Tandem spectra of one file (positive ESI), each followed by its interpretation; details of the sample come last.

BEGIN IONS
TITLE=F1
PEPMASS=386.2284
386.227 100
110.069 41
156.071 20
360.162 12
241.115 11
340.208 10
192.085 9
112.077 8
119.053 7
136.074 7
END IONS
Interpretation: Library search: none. No formula scored well. tR 1.7 min.

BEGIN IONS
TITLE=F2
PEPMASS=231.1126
158.096 100 C11H12N+ (loss of C2H3NO2)
231.112 32 precursor
214.086 28 C13H12NO2+ (loss of NH3)
143.072 28 C10H9N+•
188.068 20
168.081 20
130.066 15
154.065 12 C11H8N+ (loss of C2H7NO2)
144.079 10
159.099 9
END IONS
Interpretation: [M+H]+ of C13H14N2O2, probably Tetrahydroharman-3-carboxylic acid, CC1NC(C(=O)O)Cc2c1[nH]c1ccccc21. Likely class: Harmala alkaloids. A better scan would help confirm this. Estimated probability 0.80. tR 1.7 min.
Structure candidates for C13H14N2O2 [M+H]+, most likely first: 0.80 Tetrahydroharman-3-carboxylic acid, CC1NC(C(=O)O)Cc2c1[nH]c1ccccc21 | 0.20 something else

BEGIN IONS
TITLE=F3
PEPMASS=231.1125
158.095 100 C11H12N+ (loss of C2H3NO2)
231.112 52 precursor
214.087 47 C13H12NO2+ (loss of NH3)
188.071 34 C11H10NO2+ (loss of C2H5N)
130.066 23
143.072 12 C10H9N+•
168.079 10 C12H10N+ (loss of CH5NO2)
159.100 9
146.058 7
144.076 6
END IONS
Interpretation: [M+H]+ of C13H14N2O2, probably Tetrahydroharman-3-carboxylic acid, CC1NC(C(=O)O)Cc2c1[nH]c1ccccc21. Likely class: Harmala alkaloids. Estimated probability 0.73. tR 1.7 min.
Structure candidates for C13H14N2O2 [M+H]+, most likely first: 0.73 Tetrahydroharman-3-carboxylic acid, CC1NC(C(=O)O)Cc2c1[nH]c1ccccc21 | 0.27 something else

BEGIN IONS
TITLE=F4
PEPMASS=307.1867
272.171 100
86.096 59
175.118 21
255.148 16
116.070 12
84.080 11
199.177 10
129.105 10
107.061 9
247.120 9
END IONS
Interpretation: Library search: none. No formula scored well. Low-mass fragments fit 116.070 C5H10NO2+, 86.096 C5H12N+, 84.080 C5H10N+. Often a marker: 86.096 (leucine or isoleucine immonium); isomers are possible. tR 2.1 min.

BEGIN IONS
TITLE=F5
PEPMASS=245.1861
86.096 100 C5H12N+ (loss of C7H13NO3)
245.186 61 precursor
132.101 7 C6H14NO2+ (loss of C6H11NO)
199.182 6
87.100 6
96.043 5 C5H6NO+ (loss of C7H19NO2)
131.049 5 C9H7O+ (loss of C3H18N2O2)
147.112 4
84.084 4
143.118 4
END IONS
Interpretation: [M+H]+ of C12H24N2O3; a weak lead is Leucylleucine, CC(C)CC(N)C(=O)NC(CC(C)C)C(=O)O or something close to it. Likely class: Carboxylic acids and derivatives. Estimated probability 0.50. tR 2.2 min.
Structure candidates for C12H24N2O3 [M+H]+, most likely first: 0.50 Leucylleucine, CC(C)CC(N)C(=O)NC(CC(C)C)C(=O)O | 0.07 H-Leu-Ile-OH, CCC(C)C(NC(=O)C(N)CC(C)C)C(=O)O | 0.04 H-Ile-Leu-OH, CCC(C)C(N)C(=O)NC(CC(C)C)C(=O)O | 0.39 something else

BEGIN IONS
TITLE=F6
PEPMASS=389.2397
203.137 100 C9H19N2O3+ (loss of C8H14N2O3)
240.130 79
86.096 72 C5H12N+
169.096 59 C8H13N2O2+
157.134 43
132.101 36 C6H14NO2+
159.108 29
159.067 27 C10H9NO+•
204.141 25
199.120 25
END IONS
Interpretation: Likely formula C17H32N4O6 ([M+H]+, ion C17H33N4O6+). Likely class: Polypeptides. A better scan would help confirm this. Estimated probability 0.93. tR 2.1 min.

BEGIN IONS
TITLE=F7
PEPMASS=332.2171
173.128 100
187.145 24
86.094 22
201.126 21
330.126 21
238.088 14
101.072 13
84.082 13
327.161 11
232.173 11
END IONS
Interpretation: Best ion formula, uncertain: C15H30N3O5+. tR 2.2 min.

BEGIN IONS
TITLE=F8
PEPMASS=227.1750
227.174 100 precursor
96.081 15 C6H10N+ (loss of C6H13NO2)
123.068 4 C7H9NO+•
97.064 4 C6H9O+ (loss of C6H14N2O)
113.107 4 C6H13N2+ (loss of C6H10O2)
132.103 4
125.011 4
147.052 3
123.043 3 C7H7O2+ (loss of C5H16N2)
160.110 2
END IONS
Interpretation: Best ion formula, uncertain: C12H23N2O2+. Estimated probability 0.86. tR 1.9 min.

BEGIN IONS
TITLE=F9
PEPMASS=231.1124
158.095 100 C11H12N+ (loss of C2H3NO2)
231.111 32 precursor
214.087 30
143.072 27 C10H9N+•
168.083 23
130.062 17
188.071 12
159.101 10
131.074 9
144.077 8
END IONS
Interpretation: Tentatively Tetrahydroharman-3-carboxylic acid, CC1NC(C(=O)O)Cc2c1[nH]c1ccccc21 (C13H14N2O2, [M+H]+). Likely class: Harmala alkaloids. A better scan would help confirm this. Estimated probability 0.68. tR 1.8 min.
Structure candidates for C13H14N2O2 [M+H]+, most likely first: 0.68 Tetrahydroharman-3-carboxylic acid, CC1NC(C(=O)O)Cc2c1[nH]c1ccccc21 | 0.03 CC1c2c([nH]c3ccccc23)CNC1C(=O)O | 0.29 something else

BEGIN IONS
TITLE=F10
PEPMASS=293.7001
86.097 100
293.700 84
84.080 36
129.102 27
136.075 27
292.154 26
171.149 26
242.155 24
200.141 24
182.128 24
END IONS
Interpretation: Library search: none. No formula scored well. Low-mass fragments fit 86.097 C5H12N+, 84.080 C5H10N+. Often a marker: 86.097 (leucine or isoleucine immonium), 84.080 (lysine or pipecolate immonium); isomers are possible. tR 2.0 min.

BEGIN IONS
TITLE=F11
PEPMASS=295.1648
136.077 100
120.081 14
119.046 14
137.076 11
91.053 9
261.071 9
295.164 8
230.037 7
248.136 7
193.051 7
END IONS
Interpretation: Composition C15H23N2O4+; not identified further. tR 1.9 min.

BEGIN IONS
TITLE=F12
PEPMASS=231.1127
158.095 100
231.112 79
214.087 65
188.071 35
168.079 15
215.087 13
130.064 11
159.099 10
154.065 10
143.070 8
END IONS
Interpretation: Composition C13H15N2O2+; not identified further. A better scan would help confirm this. tR 1.8 min.

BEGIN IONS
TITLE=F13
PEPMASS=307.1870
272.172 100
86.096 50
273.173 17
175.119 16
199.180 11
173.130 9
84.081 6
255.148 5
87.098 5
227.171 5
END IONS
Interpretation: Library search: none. No formula scored well. Low-mass fragments fit 86.096 C5H12N+, 84.081 C5H10N+. Often a marker: 86.096 (leucine or isoleucine immonium); isomers are possible. tR 2.1 min.

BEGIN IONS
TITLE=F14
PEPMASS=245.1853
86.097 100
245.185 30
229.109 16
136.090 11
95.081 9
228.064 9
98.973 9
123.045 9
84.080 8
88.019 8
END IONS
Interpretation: Composition C12H25N2O3+; not identified further. A better scan would help confirm this. tR 1.7 min.

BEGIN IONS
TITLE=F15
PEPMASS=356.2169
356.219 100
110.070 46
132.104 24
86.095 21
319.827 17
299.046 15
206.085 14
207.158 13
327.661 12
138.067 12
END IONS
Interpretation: Best ion formula, uncertain: C17H30N3O5+. A better scan would help confirm this. tR 2.1 min.

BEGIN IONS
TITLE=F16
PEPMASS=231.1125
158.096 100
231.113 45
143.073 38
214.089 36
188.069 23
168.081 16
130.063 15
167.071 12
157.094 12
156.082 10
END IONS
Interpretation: Composition C13H15N2O2+; not identified further. A better scan would help confirm this. tR 1.8 min.

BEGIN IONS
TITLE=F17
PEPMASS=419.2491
233.148 100 C10H21N2O4+ (loss of C8H14N2O3)
215.138 84 C10H19N2O3+
383.234 46
320.181 43 C13H26N3O6+ (loss of C5H9NO)
270.145 36 C12H20N3O4+ (loss of C6H15NO3)
86.096 29 C5H12N+
189.086 26 C7H13N2O4+
116.072 22
302.168 22 C13H24N3O5+ (loss of C5H11NO2)
132.105 22
END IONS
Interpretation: Likely formula C18H34N4O7 ([M+H]+, ion C18H35N4O7+). Likely class: Polypeptides. A better scan would help confirm this. Estimated probability 0.93. tR 1.7 min.
Structure candidates for C18H34N4O7 [M+H]+, most likely first: 0.06 CC(C)CC(NC(=O)C(NC(=O)C(CO)NC(=O)C(N)C(C)C)C(C)O)C(=O)O (in silico) | 0.05 CCC(C)C(NC(=O)C(NC(=O)C(CO)NC(=O)C(N)C(C)C)C(C)O)C(=O)O (in silico) | 0.89 something else

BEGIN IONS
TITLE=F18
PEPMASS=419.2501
233.150 100
215.139 80 C10H19N2O3+
270.145 40 C12H20N3O4+ (loss of C6H15NO3)
419.250 33 precursor
383.229 25 C18H31N4O5+ (loss of 2 H2O)
189.086 25 C7H13N2O4+
284.159 22 C13H22N3O4+ (loss of C5H13NO3)
320.184 21 C16H24N4O3+•
401.240 19 C18H33N4O6+ (loss of H2O)
288.157 10 C17H22NO3+ (loss of CH13N3O4)
END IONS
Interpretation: Likely formula C18H34N4O7 ([M+H]+, ion C18H35N4O7+). Likely class: Polypeptides. Estimated probability 0.99. tR 1.8 min.
Structure candidates for C18H34N4O7 [M+H]+, most likely first: 0.07 CC(C)CC(NC(=O)C(NC(=O)C(CO)NC(=O)C(N)C(C)C)C(C)O)C(=O)O (in silico) | 0.05 CCC(C)C(NC(=O)C(NC(=O)C(CO)NC(=O)C(N)C(C)C)C(C)O)C(=O)O (in silico) | 0.88 something else

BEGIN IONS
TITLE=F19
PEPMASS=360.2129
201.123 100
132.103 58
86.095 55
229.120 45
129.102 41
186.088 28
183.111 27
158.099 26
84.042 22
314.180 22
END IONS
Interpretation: Best ion formula, uncertain: C16H30N3O6+. tR 2.2 min.

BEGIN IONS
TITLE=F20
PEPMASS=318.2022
159.113 100 C7H15N2O2+ (loss of C7H13NO3)
187.106 40 C8H15N2O3+ (loss of C6H13NO2)
173.130 25
86.093 18
201.118 11
114.093 8
132.101 7 C6H14NO2+ (loss of C8H14N2O3)
316.169 7
84.075 7
84.046 7
END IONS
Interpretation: Likely formula C14H27N3O5 ([M+H]+, ion C14H28N3O5+). A better scan would help confirm this. Estimated probability 0.83. tR 2.2 min.
Structure candidates for C14H27N3O5 [M+H]+, most likely first: 0.21 Ser-Ile-Val, CCC(C)C(NC(=O)C(N)CO)C(=O)NC(C(=O)O)C(C)C | 0.15 Ser-Leu-Val, CC(C)CC(NC(=O)C(N)CO)C(=O)NC(C(=O)O)C(C)C | 0.03 Leu-Ser-Val, CC(C)CC(N)C(=O)NC(CO)C(=O)NC(C(=O)O)C(C)C | 0.61 something else

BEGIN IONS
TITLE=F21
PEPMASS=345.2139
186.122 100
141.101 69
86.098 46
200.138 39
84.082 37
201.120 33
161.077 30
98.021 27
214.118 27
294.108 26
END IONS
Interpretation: Best ion formula, uncertain: C15H29N4O5+. A better scan would help confirm this. tR 2.2 min.

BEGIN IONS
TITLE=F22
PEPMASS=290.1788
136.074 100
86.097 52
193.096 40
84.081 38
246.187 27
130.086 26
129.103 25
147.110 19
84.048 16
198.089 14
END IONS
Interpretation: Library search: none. No formula scored well. Low-mass fragments fit 84.081 C5H10N+. Often a marker: 84.081 (lysine or pipecolate immonium); isomers are possible. tR 2.1 min.

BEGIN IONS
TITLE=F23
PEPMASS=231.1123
231.112 100 precursor
158.096 78 C11H12N+ (loss of C2H3NO2)
214.087 51
188.070 38 C11H10NO2+ (loss of C2H5N)
143.073 15 C10H9N+•
159.098 15
130.065 12 C9H8N+ indolylmethyl (quinolinium)
215.092 8
168.082 8
118.066 6
END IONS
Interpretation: [M+H]+ of C13H14N2O2, probably Tetrahydroharman-3-carboxylic acid, CC1NC(C(=O)O)Cc2c1[nH]c1ccccc21. Likely class: Harmala alkaloids. A better scan would help confirm this. Estimated probability 0.80. tR 1.7 min.
Structure candidates for C13H14N2O2 [M+H]+, most likely first: 0.80 Tetrahydroharman-3-carboxylic acid, CC1NC(C(=O)O)Cc2c1[nH]c1ccccc21 | 0.20 something else

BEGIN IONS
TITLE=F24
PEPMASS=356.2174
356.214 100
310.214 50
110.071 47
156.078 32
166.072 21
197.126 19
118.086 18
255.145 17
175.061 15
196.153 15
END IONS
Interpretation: Best ion formula, uncertain: C17H30N3O5+. A better scan would help confirm this. tR 2.1 min.

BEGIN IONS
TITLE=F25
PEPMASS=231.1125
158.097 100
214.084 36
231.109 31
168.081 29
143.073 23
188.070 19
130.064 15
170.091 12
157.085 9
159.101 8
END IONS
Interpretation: Composition C13H15N2O2+; not identified further. A better scan would help confirm this. tR 1.8 min.

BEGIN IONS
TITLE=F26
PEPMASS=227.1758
227.175 100 precursor
96.080 16 C6H10N+ (loss of C6H13NO2)
179.121 3
210.160 3
98.065 3
140.083 2
208.097 2
129.072 2
97.080 2
84.079 2 C5H10N+ (loss of C7H13NO2)
END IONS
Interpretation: Best ion formula, uncertain: C12H23N2O2+. A better scan would help confirm this. Estimated probability 0.84. tR 1.9 min.

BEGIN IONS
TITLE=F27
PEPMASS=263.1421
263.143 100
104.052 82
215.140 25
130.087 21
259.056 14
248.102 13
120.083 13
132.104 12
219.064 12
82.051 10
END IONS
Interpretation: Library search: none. No formula scored well. tR 1.8 min.

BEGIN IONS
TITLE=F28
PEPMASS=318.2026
159.112 100 C7H15N2O2+ (loss of C7H13NO3)
187.110 21 C13H15O+ (loss of CH13N3O4)
160.114 10
86.097 10 C5H12N+
87.056 8 C3H7N2O+
201.114 8
114.092 7
159.084 7
110.070 7 C5H8N3+
188.108 6
END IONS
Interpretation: Likely formula C14H27N3O5 ([M+H]+, ion C14H28N3O5+). A better scan would help confirm this. Estimated probability 0.74. tR 2.2 min.
Structure candidates for C14H27N3O5 [M+H]+, most likely first: 0.16 Ser-Val-Ile, CCC(C)C(NC(=O)C(NC(=O)C(N)CO)C(C)C)C(=O)O | 0.09 Ser-Ile-Val, CCC(C)C(NC(=O)C(N)CO)C(=O)NC(C(=O)O)C(C)C | 0.08 Ser-Leu-Val, CC(C)CC(NC(=O)C(N)CO)C(=O)NC(C(=O)O)C(C)C | 0.06 Ser-Val-Leu, CC(C)CC(NC(=O)C(NC(=O)C(N)CO)C(C)C)C(=O)O | 0.06 Leu-Ser-Val, CC(C)CC(N)C(=O)NC(CO)C(=O)NC(C(=O)O)C(C)C | 0.55 something else

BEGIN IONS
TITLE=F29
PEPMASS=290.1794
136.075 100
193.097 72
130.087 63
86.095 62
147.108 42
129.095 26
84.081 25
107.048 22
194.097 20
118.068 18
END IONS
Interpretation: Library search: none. No formula scored well. Low-mass fragments fit 130.087 C6H12NO2+, 86.095 C5H12N+, 84.081 C5H10N+. Often a marker: 86.095 (leucine or isoleucine immonium), 84.081 (lysine or pipecolate immonium); isomers are possible. tR 2.1 min.

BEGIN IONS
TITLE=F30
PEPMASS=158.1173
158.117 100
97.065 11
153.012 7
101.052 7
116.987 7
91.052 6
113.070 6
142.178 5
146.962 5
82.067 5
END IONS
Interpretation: Composition C8H16NO2+; not identified further. tR 2.1 min.

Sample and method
Organism or sample type: Homo sapiens
Mass spectrometer: maXis
Study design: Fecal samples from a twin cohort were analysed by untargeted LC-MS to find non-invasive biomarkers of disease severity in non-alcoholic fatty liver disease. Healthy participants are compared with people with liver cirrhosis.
Material: feces
Extract: methanol-water (1:1)
Method: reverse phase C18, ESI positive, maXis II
Clinical group: healthy
Dataset: twin study
Repository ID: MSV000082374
